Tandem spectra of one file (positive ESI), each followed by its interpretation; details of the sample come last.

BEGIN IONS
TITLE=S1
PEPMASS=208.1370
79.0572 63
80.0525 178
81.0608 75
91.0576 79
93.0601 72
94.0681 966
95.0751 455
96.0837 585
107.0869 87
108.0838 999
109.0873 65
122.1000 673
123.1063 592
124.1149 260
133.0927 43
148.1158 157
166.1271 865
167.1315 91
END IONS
Losses from the precursor: C2H2O to 166.1271, C2H4O2 to 148.1158. RT 2.0 min.

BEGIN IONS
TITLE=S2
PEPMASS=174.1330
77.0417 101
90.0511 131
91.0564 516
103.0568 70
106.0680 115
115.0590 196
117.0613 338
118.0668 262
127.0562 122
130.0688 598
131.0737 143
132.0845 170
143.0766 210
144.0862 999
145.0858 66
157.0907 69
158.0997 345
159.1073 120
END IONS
Losses from the precursor: C3H6 to 132.0845, C3H9N to 115.0590. RT 2.0 min.

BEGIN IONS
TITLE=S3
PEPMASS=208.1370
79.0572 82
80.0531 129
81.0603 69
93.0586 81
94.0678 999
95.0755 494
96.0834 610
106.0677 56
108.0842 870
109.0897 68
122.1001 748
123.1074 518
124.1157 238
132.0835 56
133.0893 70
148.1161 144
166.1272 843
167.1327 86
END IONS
Losses from the precursor: C2H4O2 to 148.1161. RT 2.0 min.

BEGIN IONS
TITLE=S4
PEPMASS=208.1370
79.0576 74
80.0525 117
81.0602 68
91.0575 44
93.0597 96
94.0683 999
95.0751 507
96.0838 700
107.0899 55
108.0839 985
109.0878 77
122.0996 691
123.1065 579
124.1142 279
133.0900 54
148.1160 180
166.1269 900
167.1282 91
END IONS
Losses from the precursor: C2H2O to 166.1269, C2H4O2 to 148.1160. RT 2.0 min.

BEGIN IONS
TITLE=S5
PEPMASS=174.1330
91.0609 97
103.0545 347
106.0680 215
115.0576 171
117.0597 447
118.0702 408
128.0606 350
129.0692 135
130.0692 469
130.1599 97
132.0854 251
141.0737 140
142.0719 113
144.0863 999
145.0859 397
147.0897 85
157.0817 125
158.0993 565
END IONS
Losses from the precursor: C3H6 to 132.0854, C4H8 to 118.0702. RT 2.0 min.

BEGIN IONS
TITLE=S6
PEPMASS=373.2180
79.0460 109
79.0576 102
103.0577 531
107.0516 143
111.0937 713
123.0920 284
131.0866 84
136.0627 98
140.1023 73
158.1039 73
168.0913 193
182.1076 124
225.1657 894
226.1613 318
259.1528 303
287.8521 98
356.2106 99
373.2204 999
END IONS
Small ions: 136.0627 C5H6N5+, 131.0866 C10H11+, 123.0920 C7H11N2+. RT 2.0 min.

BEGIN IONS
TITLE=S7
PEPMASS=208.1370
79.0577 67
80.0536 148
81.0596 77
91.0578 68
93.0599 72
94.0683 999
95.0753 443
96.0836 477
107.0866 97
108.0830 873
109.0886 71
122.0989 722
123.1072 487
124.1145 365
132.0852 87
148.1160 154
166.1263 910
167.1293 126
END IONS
Losses from the precursor: C2H2O to 166.1263, C2H4O2 to 148.1160. RT 2.0 min.

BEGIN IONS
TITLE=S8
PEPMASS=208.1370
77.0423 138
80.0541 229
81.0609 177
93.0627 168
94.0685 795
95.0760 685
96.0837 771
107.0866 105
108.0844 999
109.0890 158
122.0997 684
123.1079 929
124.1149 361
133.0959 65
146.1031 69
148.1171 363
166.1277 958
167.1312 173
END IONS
Not annotated. RT 2.0 min.

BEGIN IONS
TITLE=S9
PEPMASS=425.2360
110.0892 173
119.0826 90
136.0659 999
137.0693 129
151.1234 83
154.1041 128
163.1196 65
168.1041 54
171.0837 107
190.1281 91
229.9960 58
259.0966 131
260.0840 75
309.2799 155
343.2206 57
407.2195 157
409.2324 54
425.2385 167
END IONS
Small ions: 151.1234 C9H15N2+, 119.0826 C4H11N2O2+. RT 2.0 min.

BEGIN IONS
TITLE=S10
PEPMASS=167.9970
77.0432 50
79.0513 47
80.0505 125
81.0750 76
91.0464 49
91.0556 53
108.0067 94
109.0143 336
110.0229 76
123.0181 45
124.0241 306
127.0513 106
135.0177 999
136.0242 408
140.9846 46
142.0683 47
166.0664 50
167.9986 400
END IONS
No annotation. RT 2.0 min.

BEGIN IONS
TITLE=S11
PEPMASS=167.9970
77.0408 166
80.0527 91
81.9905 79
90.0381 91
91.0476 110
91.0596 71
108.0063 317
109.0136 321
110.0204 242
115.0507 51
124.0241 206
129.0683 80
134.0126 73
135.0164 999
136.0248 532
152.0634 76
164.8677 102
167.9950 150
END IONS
Tentative formulas, best first: C3H6NO5S+ (score 0.27, explains 41%). RT 2.0 min.

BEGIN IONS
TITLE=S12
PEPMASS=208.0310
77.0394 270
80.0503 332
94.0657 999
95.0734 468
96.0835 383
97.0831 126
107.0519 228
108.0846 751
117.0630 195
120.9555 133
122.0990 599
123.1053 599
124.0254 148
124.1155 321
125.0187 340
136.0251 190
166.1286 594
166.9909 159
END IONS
Not annotated. RT 2.0 min.

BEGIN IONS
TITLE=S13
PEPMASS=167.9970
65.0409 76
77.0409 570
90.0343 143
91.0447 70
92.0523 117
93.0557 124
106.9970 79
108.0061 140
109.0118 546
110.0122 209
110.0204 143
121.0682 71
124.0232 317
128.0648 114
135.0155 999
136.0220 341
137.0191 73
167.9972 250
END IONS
No annotation. RT 2.1 min.

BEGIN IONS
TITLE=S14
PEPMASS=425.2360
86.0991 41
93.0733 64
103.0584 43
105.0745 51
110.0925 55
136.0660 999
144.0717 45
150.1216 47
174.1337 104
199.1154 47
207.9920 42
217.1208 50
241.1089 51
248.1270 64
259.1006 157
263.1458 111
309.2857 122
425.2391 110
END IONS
Tentative composition C26H33O5+. A better scan would help confirm this. Much of the strong signal is not assigned to this ion. RT 2.1 min.

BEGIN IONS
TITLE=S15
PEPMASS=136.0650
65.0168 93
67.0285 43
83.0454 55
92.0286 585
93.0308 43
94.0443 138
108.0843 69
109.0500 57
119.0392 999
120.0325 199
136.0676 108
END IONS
Losses from the precursor: NH3 to 119.0392. RT 2.1 min.

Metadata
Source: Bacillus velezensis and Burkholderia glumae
Acquired on: Xevo G2 Q-Tof
Preparation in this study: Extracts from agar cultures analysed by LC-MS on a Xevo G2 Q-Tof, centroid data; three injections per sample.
Sample metadata: setting: co-culture zone, B. velezensis side; treatment: co-culture with B. glumae
Data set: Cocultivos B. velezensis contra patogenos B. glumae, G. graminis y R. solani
